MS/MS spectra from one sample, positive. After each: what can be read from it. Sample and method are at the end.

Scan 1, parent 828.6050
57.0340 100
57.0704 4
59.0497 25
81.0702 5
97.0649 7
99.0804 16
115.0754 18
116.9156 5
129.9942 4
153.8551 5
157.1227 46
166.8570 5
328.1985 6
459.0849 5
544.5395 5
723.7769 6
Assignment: Low-mass fragments fit 157.1227 C9H17O2+, 115.0754 C6H11O2+, 99.0804 C6H11O+, 97.0649 C6H9O+, 81.0702 C6H9+, 59.0497 C3H7O+, 57.0340 C3H5O+. No confident formula. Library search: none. RT 373 s.

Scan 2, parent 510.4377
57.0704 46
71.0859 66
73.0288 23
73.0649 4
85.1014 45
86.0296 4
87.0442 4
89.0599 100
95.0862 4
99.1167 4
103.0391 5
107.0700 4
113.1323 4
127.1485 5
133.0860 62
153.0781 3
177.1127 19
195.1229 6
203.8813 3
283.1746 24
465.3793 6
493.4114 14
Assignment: [M+NH4]+ of C27H56O7; a weak lead is CCCCCCCCCCCCCCCOCCOCCOCCOCCOCCOCCO or something close to it. Class: Organooxygen compounds. (p = 0.53). RT 374 s.
Assigned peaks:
57.0704 C4H9+
71.0859 C5H11+
73.0288 C3H5O2+
73.0649 C4H9O+
85.1014 C6H13+
87.0442 C4H7O2+
99.1167 C7H15+
103.0391 C4H7O3+
127.1485 C9H19+
195.1229 C8H19O5+
283.1746 C12H27O7+
465.3793 C25H53O7+ loss of C2H7N
493.4114 C27H57O7+ loss of NH3
Chance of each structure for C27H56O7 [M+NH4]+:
CCCCCCCCCCCCCCCOCCOCCOCCOCCOCCOCCO: 0.37
something else: 0.63

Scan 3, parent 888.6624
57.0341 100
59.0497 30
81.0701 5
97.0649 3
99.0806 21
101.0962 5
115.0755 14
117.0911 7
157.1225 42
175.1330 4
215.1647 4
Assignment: Ion formula probably C45H94NO15+. (p = 0.55). RT 379 s.
Assigned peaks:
57.0341 C3H5O+
59.0497 C3H7O+
81.0701 C6H9+
99.0806 C6H11O+
101.0962 C6H13O+
115.0755 C6H11O2+
117.0911 C6H13O2+
157.1225 C9H17O2+
Chance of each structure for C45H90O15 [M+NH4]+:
C=CCOC(C)COC(C)COC(C)COC(C)COC(C)COC(C)COC(C)COC(C)COC(C)COC(C)COC(C)COC(C)COC(C)COC(C)CO (in silico): 0.10
something else: 0.90

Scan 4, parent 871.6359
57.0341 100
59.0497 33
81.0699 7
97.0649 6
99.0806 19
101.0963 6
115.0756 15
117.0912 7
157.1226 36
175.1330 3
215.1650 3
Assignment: Low-mass fragments fit 157.1226 C9H17O2+, 117.0912 C6H13O2+, 115.0756 C6H11O2+, 101.0963 C6H13O+, 99.0806 C6H11O+, 97.0649 C6H9O+, 81.0699 C6H9+, 59.0497 C3H7O+, 57.0341 C3H5O+. No confident formula. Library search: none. RT 379 s.

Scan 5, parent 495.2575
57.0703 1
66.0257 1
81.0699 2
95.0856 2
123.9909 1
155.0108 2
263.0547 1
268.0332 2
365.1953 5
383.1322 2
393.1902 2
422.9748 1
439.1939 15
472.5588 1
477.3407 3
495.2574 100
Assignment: Ion C24H40NaO9+, likely [M+Na]+ of C24H40O9; structure open. Another ion of the same compound would help confirm this. (p = 0.77). RT 380 s.
Assigned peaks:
57.0703 C4H9+
81.0699 C6H9+
95.0856 C7H11+
263.0547 C13H11O6+
365.1953 C20H29O6+
383.1322 C16H24NaO9+
393.1902 C21H29O7+
439.1939 C20H32NaO9+ loss of C4H8
495.2574 precursor

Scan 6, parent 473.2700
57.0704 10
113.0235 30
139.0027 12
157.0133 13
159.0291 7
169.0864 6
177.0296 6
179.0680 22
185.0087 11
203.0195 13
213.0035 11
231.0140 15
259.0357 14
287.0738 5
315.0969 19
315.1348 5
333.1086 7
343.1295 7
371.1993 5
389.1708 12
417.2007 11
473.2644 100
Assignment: Low-mass fragments fit 169.0864 C9H13O3+, 159.0291 C6H7O5+, 157.0133 C6H5O5+, 113.0235 C5H5O3+, 57.0704 C4H9+. No confident formula. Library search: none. RT 382 s.

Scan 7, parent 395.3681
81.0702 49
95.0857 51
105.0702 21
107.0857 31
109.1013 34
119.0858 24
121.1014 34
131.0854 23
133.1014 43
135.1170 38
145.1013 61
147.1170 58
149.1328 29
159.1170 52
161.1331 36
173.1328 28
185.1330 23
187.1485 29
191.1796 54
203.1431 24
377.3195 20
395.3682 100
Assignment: Ion C29H47+, likely [M+H-2H2O]+ of C29H50O2; structure open. Class: Steroids and steroid derivatives. A better scan would help confirm this. (p = 0.77). RT 382 s.
Assigned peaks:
81.0702 C6H9+
95.0857 C7H11+
105.0702 C8H9+
107.0857 C8H11+
109.1013 C8H13+
119.0858 C9H11+
121.1014 C9H13+
131.0854 C10H11+
133.1014 C10H13+
135.1170 C10H15+
145.1013 C11H13+
147.1170 C11H15+
149.1328 C11H17+
159.1170 C12H15+
161.1331 C12H17+
173.1328 C13H17+
185.1330 C14H17+
187.1485 C14H19+
191.1796 C14H23+
395.3682 precursor

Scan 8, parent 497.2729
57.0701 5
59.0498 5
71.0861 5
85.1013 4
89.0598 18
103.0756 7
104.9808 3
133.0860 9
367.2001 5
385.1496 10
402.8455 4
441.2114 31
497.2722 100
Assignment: Ion formula probably C24H42NaO9+. (p = 0.57). RT 383 s.
Assigned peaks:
57.0701 C4H9+
59.0498 C3H7O+
71.0861 C5H11+
85.1013 C6H13+
89.0598 C4H9O2+
103.0756 C5H11O2+
133.0860 C6H13O3+
441.2114 C20H34NaO9+ loss of C4H8
497.2722 precursor

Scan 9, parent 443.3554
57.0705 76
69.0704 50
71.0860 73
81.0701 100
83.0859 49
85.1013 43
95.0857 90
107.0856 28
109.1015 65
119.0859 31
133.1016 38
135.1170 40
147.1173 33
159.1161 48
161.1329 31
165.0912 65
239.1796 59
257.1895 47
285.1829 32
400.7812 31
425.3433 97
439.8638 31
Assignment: Low-mass fragments fit 165.0912 C10H13O2+, 161.1329 C12H17+, 147.1173 C11H15+, 135.1170 C10H15+, 133.1016 C10H13+, 119.0859 C9H11+, 109.1015 C8H13+, 107.0856 C8H11+, 95.0857 C7H11+, 85.1013 C6H13+, 83.0859 C6H11+, 81.0701 C6H9+, 71.0860 C5H11+, 69.0704 C5H9+, 57.0705 C4H9+. No confident formula. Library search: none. RT 383 s.

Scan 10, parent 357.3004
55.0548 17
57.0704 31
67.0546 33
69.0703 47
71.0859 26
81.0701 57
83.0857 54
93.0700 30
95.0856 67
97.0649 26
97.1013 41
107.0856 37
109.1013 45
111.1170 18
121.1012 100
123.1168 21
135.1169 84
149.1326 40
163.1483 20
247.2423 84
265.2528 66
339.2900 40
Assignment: A weak lead: MG 18:1, C21H40O4, [M+H]+. (p = 0.51). RT 384 s.
Assigned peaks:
55.0548 C4H7+
57.0704 C4H9+
67.0546 C5H7+
69.0703 C5H9+
71.0859 C5H11+
81.0701 C6H9+
83.0857 C6H11+
93.0700 C7H9+
95.0856 C7H11+
97.0649 C6H9O+
97.1013 C7H13+
107.0856 C8H11+
109.1013 C8H13+
111.1170 C8H15+
121.1012 C9H13+
123.1168 C9H15+
135.1169 C10H15+
149.1326 C11H17+
163.1483 C12H19+
247.2423 C18H31+
265.2528 C18H33O+ loss of C3H8O3
339.2900 C21H39O3+ loss of H2O

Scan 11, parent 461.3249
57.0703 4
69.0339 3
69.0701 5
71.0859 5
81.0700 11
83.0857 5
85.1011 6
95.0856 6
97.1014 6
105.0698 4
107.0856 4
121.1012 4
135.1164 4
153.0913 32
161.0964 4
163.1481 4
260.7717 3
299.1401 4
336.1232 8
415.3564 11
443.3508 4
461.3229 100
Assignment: Low-mass fragments fit 163.1481 C12H19+, 153.0913 C9H13O2+, 121.1012 C9H13+, 107.0856 C8H11+, 105.0698 C8H9+, 97.1014 C7H13+, 95.0856 C7H11+, 85.1011 C6H13+, 83.0857 C6H11+, 81.0700 C6H9+, 71.0859 C5H11+, 69.0701 C5H9+, 69.0339 C4H5O+, 57.0703 C4H9+. No confident formula. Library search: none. RT 384 s.

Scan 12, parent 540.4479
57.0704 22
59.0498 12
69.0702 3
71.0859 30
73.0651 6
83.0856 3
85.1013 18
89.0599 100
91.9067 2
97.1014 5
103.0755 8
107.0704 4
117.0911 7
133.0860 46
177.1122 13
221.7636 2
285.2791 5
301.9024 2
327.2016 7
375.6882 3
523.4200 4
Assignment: [M+NH4]+ of C28H58O8; a weak lead is CCCCCCCCCCCCCCOCCOCCOCCOCCOCCOCCOCCO or something close to it. Class: Organooxygen compounds. (p = 0.52). RT 384 s.
Assigned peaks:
57.0704 C4H9+
59.0498 C3H7O+
71.0859 C5H11+
73.0651 C4H9O+
85.1013 C6H13+
97.1014 C7H13+
103.0755 C5H11O2+
107.0704 C4H11O3+
117.0911 C6H13O2+
285.2791 C18H37O2+
327.2016 C14H31O8+
523.4200 C28H59O8+ loss of NH3
Chance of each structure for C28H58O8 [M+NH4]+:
CCCCCCCCCCCCCCOCCOCCOCCOCCOCCOCCOCCO: 0.29
CCCCCCCCCCCCOCC(C)OCC(C)OCCOCCOCCOCCOCCO: 0.17
CCCCCCCCCCCCCOCC(C)OCCOCCOCCOCCOCCOCCO: 0.10
something else: 0.44

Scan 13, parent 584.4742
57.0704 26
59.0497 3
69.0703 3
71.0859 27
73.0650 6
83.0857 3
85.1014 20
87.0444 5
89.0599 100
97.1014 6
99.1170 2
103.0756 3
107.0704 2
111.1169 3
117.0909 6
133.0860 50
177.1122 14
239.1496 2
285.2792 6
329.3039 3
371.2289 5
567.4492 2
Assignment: [M+NH4]+ of C30H62O9; a weak lead is CCCCCCCCCCCCCCOCCOCCOCCOCCOCCOCCOCCOCCO or something close to it. Class: Organooxygen compounds. (p = 0.50). RT 384 s.
Assigned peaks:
57.0704 C4H9+
71.0859 C5H11+
73.0650 C4H9O+
85.1014 C6H13+
87.0444 C4H7O2+
89.0599 C4H9O2+
97.1014 C7H13+
117.0909 C6H13O2+
133.0860 C6H13O3+
177.1122 C8H17O4+
285.2792 C18H37O2+
371.2289 C16H35O9+
Chance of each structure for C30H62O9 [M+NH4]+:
CCCCCCCCCCCCCCOCCOCCOCCOCCOCCOCCOCCOCCO: 0.50
something else: 0.50

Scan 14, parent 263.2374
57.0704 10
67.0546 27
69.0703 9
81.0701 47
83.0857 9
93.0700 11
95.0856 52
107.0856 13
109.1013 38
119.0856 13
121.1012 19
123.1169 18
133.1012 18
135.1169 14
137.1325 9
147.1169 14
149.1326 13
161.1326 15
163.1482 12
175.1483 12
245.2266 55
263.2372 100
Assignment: The ion is C18H31O+. Class: Fatty Acyls. (p = 1.00). RT 386 s.
Assigned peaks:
57.0704 C4H9+
67.0546 C5H7+
69.0703 C5H9+
81.0701 C6H9+
83.0857 C6H11+
93.0700 C7H9+
95.0856 C7H11+
107.0856 C8H11+
109.1013 C8H13+
119.0856 C9H11+
121.1012 C9H13+
123.1169 C9H15+
133.1012 C10H13+
135.1169 C10H15+
137.1325 C10H17+
147.1169 C11H15+
149.1326 C11H17+
161.1326 C12H17+
163.1482 C12H19+
175.1483 C13H19+ loss of C5H12O
245.2266 C18H29+ loss of H2O
263.2372 precursor

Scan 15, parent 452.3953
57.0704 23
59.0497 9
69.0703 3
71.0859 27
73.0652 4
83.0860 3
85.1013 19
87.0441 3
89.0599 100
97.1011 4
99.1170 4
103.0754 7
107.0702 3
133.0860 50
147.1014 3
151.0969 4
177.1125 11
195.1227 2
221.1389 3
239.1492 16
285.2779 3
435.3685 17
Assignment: [M+NH4]+ of C24H50O6; a weak lead is CCCCCCCCCCCCCCOCCOCCOCCOCCOCCO or something close to it. Class: Organooxygen compounds. (p = 0.54). RT 388 s.
Assigned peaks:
57.0704 C4H9+
59.0497 C3H7O+
71.0859 C5H11+
85.1013 C6H13+
103.0754 C5H11O2+
151.0969 C6H15O4+
239.1492 C10H23O6+
435.3685 C24H51O6+ loss of NH3
Chance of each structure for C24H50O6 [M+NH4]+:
CCCCCCCCCCCCCCOCCOCCOCCOCCOCCO: 0.54
something else: 0.46

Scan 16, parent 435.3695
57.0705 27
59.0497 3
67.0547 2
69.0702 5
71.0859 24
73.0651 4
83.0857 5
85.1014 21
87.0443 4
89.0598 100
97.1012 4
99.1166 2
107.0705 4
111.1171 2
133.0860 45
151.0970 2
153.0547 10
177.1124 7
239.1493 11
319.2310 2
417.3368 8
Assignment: [M+H]+ of C24H50O6; a weak lead is CCCCCCCCCCCCCCOCCOCCOCCOCCOCCO or something close to it. Class: Organooxygen compounds. (p = 0.53). RT 388 s.
Assigned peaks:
57.0705 C4H9+
69.0702 C5H9+
71.0859 C5H11+
83.0857 C6H11+
85.1014 C6H13+
97.1012 C7H13+
239.1493 C10H23O6+
Chance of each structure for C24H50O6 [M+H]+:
CCCCCCCCCCCCCCOCCOCCOCCOCCOCCO: 0.53
something else: 0.47

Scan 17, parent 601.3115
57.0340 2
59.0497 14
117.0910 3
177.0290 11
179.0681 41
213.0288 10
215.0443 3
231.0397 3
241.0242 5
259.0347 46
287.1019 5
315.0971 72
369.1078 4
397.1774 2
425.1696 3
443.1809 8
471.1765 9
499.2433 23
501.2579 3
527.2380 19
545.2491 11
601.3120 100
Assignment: Ion C28H51NaO10P+, likely [M+Na]+ of C28H51O10P; structure open. (p = 0.82). RT 388 s.
Assigned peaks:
59.0497 C3H7O+
117.0910 C6H13O2+
177.0290 C4H11NaO4P+
179.0681 C8H12NaO3+
213.0288 C7H11NaO4P+
241.0242 C8H11NaO5P+
259.0347 C8H13NaO6P+
287.1019 C11H21NaO5P+
315.0971 C12H21NaO6P+
369.1078 C15H23NaO7P+
425.1696 C19H31NaO7P+
443.1809 C19H33NaO8P+
471.1765 C20H33NaO9P+
499.2433 C23H41NaO8P+
501.2579 C23H43NaO8P+
527.2380 C24H41NaO9P+ loss of C4H10O
545.2491 C24H43NaO10P+ loss of C4H8
601.3120 precursor

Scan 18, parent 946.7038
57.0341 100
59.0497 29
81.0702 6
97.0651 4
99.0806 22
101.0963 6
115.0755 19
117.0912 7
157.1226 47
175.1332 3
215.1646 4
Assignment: Low-mass fragments fit 157.1226 C9H17O2+, 117.0912 C6H13O2+, 115.0755 C6H11O2+, 101.0963 C6H13O+, 99.0806 C6H11O+, 81.0702 C6H9+, 59.0497 C3H7O+, 57.0341 C3H5O+. No confident formula. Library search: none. RT 388 s.

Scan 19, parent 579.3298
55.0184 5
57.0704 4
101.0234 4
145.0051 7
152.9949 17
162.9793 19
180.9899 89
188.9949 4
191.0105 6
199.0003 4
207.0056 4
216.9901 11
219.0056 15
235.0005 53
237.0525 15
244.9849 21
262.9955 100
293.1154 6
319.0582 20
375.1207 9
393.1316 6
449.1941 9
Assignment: Ion C28H52O10P+, likely [M+H]+ of C28H51O10P; structure open. (p = 0.86). RT 389 s.
Assigned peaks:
55.0184 C3H3O+
57.0704 C4H9+
145.0051 C5H6O3P+
152.9949 C3H6O5P+
162.9793 C4H4O5P+
180.9899 C4H6O6P+
188.9949 C6H6O5P+
191.0105 C6H8O5P+
207.0056 C6H8O6P+
216.9901 C7H6O6P+
219.0056 C7H8O6P+
235.0005 C7H8O7P+
237.0525 C8H14O6P+
244.9849 C8H6O7P+
262.9955 C8H8O8P+
293.1154 C12H22O6P+
393.1316 C16H26O9P+
449.1941 C20H34O9P+
Chance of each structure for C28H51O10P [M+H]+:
CCCCOC(=O)CC(C(=O)OCCCC)P(=O)(OCCCC)C(CC(=O)OCCCC)C(=O)OCCCC (in silico): 0.18
something else: 0.82

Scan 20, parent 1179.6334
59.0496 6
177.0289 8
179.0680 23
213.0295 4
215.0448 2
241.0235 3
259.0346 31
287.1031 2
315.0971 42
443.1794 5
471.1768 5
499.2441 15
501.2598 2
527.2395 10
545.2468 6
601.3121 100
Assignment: Ion C56H102NaO20P2+, likely [2M+Na]+ of C28H51O10P; structure open. Another ion of the same compound would help confirm this. (p = 0.80). RT 389 s.
Assigned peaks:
59.0496 C3H7O+
177.0289 C4H11NaO4P+
179.0680 C8H12NaO3+
213.0295 C7H11NaO4P+
259.0346 C8H13NaO6P+
315.0971 C12H21NaO6P+
443.1794 C35H23+

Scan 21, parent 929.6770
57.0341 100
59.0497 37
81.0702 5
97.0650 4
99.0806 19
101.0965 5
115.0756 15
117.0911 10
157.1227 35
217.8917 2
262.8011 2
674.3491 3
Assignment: Low-mass fragments fit 157.1227 C9H17O2+, 117.0911 C6H13O2+, 115.0756 C6H11O2+, 101.0965 C6H13O+, 99.0806 C6H11O+, 81.0702 C6H9+, 59.0497 C3H7O+, 57.0341 C3H5O+. No confident formula. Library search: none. RT 390 s.

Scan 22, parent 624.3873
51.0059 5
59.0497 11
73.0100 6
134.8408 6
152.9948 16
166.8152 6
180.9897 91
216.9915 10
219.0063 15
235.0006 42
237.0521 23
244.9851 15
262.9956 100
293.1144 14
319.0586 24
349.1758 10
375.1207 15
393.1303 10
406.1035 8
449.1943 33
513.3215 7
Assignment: Ion formula probably C30H59NO10P+. (p = 0.67). RT 391 s.
Assigned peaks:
59.0497 C3H7O+
152.9948 C3H6O5P+
180.9897 C4H6O6P+
219.0063 C7H8O6P+
235.0006 C7H8O7P+
237.0521 C8H14O6P+
244.9851 C8H6O7P+
262.9956 C8H8O8P+
293.1144 C12H22O6P+
319.0586 C12H16O8P+

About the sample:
Source: Homo sapiens
Mass spectrometer: Q Exactive
Preparation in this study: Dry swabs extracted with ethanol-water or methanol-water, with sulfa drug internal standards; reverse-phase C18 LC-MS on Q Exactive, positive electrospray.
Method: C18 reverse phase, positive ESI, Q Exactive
Material: feces swab
Treatment: bacteriophage therapy with antibiotics
Time: day 17
Clinical group: Staphylococcus aureus device infection
Extract: ethanol-water (9:1)
Project: Bacteriophage
